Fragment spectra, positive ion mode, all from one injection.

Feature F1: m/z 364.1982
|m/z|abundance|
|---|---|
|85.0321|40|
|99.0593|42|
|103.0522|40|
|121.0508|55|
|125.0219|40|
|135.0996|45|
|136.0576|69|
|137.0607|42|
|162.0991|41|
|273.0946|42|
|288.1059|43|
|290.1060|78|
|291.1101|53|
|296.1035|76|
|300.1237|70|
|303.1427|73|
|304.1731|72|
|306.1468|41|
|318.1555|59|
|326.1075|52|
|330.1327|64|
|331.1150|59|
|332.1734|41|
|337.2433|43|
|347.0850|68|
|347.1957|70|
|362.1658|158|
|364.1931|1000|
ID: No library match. Formula: undetermined. Mass differences fit C2H4O2 to 304.1731. Low-mass fragments fit 135.0996 C6H15O3+. tR 8.1 min.

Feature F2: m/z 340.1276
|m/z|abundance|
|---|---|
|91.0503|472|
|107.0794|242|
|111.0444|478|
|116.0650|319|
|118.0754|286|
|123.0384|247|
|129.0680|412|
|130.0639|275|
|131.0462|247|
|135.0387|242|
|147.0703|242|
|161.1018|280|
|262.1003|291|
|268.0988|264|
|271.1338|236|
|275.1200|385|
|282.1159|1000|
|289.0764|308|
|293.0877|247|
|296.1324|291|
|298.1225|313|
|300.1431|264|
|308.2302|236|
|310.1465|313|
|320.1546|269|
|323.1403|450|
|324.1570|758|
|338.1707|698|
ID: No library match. Formula: undetermined. Mass differences fit CO2 to 296.1324. Low-mass fragments fit 107.0794 C3H11N2O2+. tR 8.2 min.

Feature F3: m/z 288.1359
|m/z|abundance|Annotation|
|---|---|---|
|94.0704|45||
|97.0244|43||
|98.0523|75||
|103.0551|99|C8H7+|
|104.0567|46||
|105.0294|69|C2H5N2O3+|
|117.0719|48||
|118.0648|140|C8H8N+|
|119.0803|75|C4H11N2O2+|
|120.0470|137||
|123.0612|42||
|125.0710|1000|C6H9N2O+|
|126.0714|120||
|130.0643|68|C9H8N+|
|132.0436|350|C8H6NO+|
|133.0423|44||
|146.0589|85|C9H8NO+|
|153.0660|108|C7H9N2O2+|
|157.0713|43||
|195.0751|43|C9H11N2O3+ (C6H7N lost)|
|223.9982|46||
|260.1042|65|C13H14N3O3+ (C2H4 lost)|
|263.1378|54||
|270.1088|68||
|272.0871|68||
|273.1096|60||
|286.1360|103||
|288.1372|328||
ID: Tentative composition C15H18N3O3+. This scan alone may not settle the call. Confidence 0.76. tR 8.2 min.

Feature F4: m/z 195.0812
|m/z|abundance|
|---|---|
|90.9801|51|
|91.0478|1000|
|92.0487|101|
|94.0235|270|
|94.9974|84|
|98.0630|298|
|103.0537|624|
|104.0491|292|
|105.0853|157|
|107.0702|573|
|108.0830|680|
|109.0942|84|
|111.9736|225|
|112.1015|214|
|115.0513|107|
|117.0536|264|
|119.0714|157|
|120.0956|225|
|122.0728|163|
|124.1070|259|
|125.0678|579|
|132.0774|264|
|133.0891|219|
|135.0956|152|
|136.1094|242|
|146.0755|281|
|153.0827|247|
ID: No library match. Formula: undetermined. Low-mass fragments fit 103.0537 C8H7+. tR 8.3 min.

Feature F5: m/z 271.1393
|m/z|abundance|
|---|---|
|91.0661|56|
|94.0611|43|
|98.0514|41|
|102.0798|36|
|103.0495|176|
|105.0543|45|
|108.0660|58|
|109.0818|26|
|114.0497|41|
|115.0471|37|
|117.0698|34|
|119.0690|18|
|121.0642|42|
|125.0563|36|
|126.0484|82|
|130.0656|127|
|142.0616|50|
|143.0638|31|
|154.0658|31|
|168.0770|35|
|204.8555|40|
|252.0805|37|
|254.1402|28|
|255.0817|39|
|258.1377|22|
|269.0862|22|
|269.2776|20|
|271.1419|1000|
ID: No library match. Formula: undetermined. Low-mass fragments fit 119.0690 C5H11O3+, 117.0698 C9H9+, 105.0543 C4H9O3+. tR 8.5 min.

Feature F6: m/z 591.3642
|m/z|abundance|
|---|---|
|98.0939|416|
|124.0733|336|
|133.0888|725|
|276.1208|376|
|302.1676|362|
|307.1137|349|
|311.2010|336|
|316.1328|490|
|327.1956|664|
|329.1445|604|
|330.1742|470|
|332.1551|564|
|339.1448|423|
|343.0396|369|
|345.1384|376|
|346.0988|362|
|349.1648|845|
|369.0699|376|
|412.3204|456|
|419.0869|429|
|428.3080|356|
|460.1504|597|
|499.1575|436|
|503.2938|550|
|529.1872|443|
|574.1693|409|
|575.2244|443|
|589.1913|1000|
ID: Tentative composition C26H55O14+. This ion alone may not settle the call. Some main peaks are unassigned, so the spectrum may be mixed. tR 8.5 min.

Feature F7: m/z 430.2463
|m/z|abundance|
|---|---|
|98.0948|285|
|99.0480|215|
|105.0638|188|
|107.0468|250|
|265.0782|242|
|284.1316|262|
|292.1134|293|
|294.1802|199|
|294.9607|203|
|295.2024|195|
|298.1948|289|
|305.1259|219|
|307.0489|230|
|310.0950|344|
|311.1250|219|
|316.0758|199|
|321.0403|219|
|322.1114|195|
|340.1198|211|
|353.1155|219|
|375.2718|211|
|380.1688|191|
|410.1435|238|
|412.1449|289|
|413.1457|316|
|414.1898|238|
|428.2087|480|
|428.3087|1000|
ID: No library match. Formula: undetermined. Low-mass fragments fit 105.0638 C3H9N2O2+, 98.0948 C6H12N+. tR 8.7 min.

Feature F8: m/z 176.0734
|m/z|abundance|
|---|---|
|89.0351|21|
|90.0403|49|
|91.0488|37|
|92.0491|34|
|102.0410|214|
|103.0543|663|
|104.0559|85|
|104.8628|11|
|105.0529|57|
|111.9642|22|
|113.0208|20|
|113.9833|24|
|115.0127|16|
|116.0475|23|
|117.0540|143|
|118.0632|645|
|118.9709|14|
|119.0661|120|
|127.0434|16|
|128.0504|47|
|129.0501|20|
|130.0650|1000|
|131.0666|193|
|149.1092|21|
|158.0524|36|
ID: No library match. Formula: undetermined. tR 8.7 min.

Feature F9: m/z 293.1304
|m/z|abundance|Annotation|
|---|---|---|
|92.0465|79||
|93.0719|40||
|97.0572|42||
|100.0728|40||
|103.0475|183||
|105.0605|35||
|109.0978|46||
|119.0424|43||
|120.0381|215||
|123.0593|55||
|128.0650|35||
|130.0650|1000|C9H8N+|
|131.0721|49||
|136.0595|74||
|154.0696|35||
|158.0568|64||
|159.0687|39||
|250.1353|36||
|257.0870|44||
|259.0786|37||
|263.1722|43||
|264.1274|45||
|275.1111|47||
|276.1353|135||
|284.1147|67||
|285.1136|39||
|291.1535|71||
|293.1301|328|precursor|
ID: Tentative composition C18H17N2O2+. Confidence 0.57. tR 8.8 min.

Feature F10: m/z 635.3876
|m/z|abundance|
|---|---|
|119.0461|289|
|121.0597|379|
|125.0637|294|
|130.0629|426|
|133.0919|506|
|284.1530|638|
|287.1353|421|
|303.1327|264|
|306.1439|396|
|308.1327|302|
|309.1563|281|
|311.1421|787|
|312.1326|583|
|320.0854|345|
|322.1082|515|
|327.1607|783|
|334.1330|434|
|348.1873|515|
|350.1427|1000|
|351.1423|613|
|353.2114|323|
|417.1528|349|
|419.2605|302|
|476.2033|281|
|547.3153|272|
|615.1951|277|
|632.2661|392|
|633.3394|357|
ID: Composition C28H59O15+; not identified further. This ion alone may not settle the call. tR 8.8 min.

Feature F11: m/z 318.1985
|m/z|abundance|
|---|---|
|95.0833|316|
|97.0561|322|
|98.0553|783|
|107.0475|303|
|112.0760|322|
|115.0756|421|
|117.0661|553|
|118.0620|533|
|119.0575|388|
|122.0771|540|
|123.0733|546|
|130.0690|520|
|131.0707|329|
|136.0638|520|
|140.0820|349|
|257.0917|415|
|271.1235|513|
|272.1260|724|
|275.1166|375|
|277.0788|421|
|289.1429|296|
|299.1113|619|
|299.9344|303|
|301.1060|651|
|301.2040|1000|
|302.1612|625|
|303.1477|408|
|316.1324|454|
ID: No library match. Formula: undetermined. tR 8.8 min.

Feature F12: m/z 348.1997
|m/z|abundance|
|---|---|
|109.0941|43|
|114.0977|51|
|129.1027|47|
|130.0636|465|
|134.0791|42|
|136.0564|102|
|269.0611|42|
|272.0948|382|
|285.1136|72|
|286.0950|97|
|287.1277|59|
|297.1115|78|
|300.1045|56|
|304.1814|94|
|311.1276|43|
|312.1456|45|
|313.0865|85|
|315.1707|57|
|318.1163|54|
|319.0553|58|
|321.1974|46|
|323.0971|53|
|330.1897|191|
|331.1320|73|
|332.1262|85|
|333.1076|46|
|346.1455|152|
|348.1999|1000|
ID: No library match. Formula: undetermined. Low-mass fragments fit 134.0791 C5H12NO3+, 129.1027 C6H13N2O+. tR 8.9 min.

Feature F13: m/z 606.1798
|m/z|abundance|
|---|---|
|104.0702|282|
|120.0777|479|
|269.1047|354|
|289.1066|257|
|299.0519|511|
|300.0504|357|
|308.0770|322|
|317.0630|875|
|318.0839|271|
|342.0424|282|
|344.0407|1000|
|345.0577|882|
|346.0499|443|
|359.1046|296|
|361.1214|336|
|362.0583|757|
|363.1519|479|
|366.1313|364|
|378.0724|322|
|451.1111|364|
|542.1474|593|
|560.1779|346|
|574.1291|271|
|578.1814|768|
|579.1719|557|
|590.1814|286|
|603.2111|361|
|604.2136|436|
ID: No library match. Formula candidates: C28H32NO14+ 0.14. Mass differences fit CO to 578.1814. Low-mass fragments fit 104.0702 C4H10NO2+. tR 8.9 min.

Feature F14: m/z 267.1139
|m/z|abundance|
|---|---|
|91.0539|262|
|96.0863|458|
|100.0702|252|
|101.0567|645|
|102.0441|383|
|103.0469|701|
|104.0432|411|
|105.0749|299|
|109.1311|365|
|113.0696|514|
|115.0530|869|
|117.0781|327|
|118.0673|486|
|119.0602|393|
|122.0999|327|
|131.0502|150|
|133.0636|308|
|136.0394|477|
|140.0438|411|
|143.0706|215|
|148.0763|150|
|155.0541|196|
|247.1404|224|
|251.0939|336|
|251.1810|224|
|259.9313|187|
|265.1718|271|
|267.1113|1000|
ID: Tentative composition C16H15N2O2+. Some main peaks are unassigned, so the spectrum may be mixed. tR 9.0 min.

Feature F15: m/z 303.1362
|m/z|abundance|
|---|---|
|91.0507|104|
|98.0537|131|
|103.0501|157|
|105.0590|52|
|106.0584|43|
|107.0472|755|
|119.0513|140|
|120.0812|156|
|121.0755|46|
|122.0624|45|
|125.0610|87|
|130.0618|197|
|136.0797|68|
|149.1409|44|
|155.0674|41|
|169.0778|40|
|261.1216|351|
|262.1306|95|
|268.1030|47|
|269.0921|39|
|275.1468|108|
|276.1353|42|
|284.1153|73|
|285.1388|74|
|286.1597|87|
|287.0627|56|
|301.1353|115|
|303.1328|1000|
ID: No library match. Formula candidates: C16H19N2O4+ 0.42. Mass differences fit C2H2O to 261.1216. tR 9.0 min.

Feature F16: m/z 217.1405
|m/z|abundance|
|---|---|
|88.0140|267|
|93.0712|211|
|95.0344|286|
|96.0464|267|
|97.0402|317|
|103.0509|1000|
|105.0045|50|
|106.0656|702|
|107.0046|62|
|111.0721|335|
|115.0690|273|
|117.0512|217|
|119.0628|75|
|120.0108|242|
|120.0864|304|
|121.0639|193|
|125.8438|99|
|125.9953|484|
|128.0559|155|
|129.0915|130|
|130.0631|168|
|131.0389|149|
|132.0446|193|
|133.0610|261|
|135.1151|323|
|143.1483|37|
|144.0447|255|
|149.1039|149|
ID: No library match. Formula: undetermined. tR 9.0 min.

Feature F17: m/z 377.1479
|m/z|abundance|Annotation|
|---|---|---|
|107.0687|35||
|121.0762|33||
|130.0610|74|C4H8N3O2+|
|132.0703|46||
|145.0720|44|C4H9N4O2+|
|173.0974|28||
|256.0957|72|C15H14NO3+|
|257.1018|733||
|258.1050|119||
|259.1340|37||
|260.0862|28||
|261.0974|28||
|273.1070|32||
|274.1190|96|C14H16N3O3+|
|281.0783|43||
|282.0850|189|C15H12N3O3+ (C2H9NO3 lost)|
|292.1126|36||
|296.1176|30||
|300.0987|127|C15H14N3O4+ (C2H7NO2 lost)|
|317.0961|41||
|323.1055|27||
|332.1257|35||
|334.1346|72||
|359.1123|34||
|360.1200|1000|C17H18N3O6+ (NH3 lost)|
|361.1240|154||
|375.1993|58||
|377.1525|441||
ID: [M+H]+ of C17H20N4O6, probably Riboflavin, Cc1cc2nc3c(=O)[nH]c(=O)nc-3n(CC(O)C(O)C(O)CO)c2cc1C. Likely class: Pteridines and derivatives. Confidence 0.73. tR 9.1 min.
Ranked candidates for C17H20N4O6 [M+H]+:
Riboflavin, Cc1cc2nc3c(=O)[nH]c(=O)nc-3n(CC(O)C(O)C(O)CO)c2cc1C: 0.73
Cc1cc(CC(O)C(O)C(O)CO)c2nc3[nH]c(=O)[nH]c(=O)c3nc2c1C: 0.05
not listed: 0.22

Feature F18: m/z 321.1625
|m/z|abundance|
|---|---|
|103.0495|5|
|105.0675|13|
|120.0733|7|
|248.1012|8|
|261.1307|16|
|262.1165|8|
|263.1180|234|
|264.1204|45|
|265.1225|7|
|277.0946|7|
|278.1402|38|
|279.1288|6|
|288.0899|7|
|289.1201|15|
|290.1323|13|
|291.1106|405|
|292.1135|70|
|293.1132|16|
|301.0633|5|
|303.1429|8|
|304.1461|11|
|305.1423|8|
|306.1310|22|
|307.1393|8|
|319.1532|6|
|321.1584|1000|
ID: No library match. Formula candidates: C20H21N2O2+ 0.42. tR 9.2 min.

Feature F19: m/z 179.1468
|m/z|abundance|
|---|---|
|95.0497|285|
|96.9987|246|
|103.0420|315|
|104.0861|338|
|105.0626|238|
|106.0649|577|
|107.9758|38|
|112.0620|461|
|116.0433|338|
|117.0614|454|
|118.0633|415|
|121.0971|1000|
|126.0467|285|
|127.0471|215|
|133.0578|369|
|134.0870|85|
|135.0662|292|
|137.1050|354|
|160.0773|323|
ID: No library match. Formula: undetermined. tR 9.2 min.

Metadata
MS platform: micrOTOF-Q II
Preparation in this study: Cultivation in A1 liquid medium, ethyl acetate extraction, LC-MS on micrOTOF-Q II.
Medium: A1 liquid medium
Extract: ethyl acetate
Material: bacterial culture extract
Run type: medium control
Method: micrOTOF-Q II
Project: Marine Bacteria from Sao / Brazil
